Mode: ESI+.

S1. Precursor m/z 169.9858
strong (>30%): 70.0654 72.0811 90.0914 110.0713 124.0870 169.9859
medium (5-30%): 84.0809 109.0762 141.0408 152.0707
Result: Not annotated. It comes off at 17 s.

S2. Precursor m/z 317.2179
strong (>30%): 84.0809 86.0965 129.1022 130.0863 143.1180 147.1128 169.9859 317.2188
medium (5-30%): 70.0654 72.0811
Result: Tentatively isoleucylglycyllysine, CCC(C)C(N)C(=O)NCC(=O)NC(CCCCN)C(=O)O or a related isomer (C14H28N4O4, [M+H]+). Likely class: Polypeptides. It comes off at 17 s.
Possible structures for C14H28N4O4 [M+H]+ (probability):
  leucylglycyllysine, CC(C)CC(N)C(=O)NCC(=O)NC(CCCCN)C(=O)O (9%)
  isoleucylglycyllysine, CCC(C)C(N)C(=O)NCC(=O)NC(CCCCN)C(=O)O (7%)
  glycylisoleucyllysine, CCC(C)C(NC(=O)CN)C(=O)NC(CCCCN)C(=O)O (4%)
  not listed (80%)

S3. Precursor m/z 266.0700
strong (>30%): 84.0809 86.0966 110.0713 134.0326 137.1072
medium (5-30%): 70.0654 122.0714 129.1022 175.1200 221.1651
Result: Small ions: 110.0713 C5H8N3+, 86.0966 C5H12N+, 84.0809 C5H10N+. It comes off at 17 s.

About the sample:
Organism: Mus musculus
Acquired on: Q Exactive
Study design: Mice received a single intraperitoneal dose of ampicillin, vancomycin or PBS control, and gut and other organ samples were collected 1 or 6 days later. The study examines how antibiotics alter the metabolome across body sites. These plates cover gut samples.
Material: caecum
Method: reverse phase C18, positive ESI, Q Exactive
Extract: methanol-water (1:1)
Dataset: ABX 3D Mouse Plates 1-16
Keywords: 3DMouse
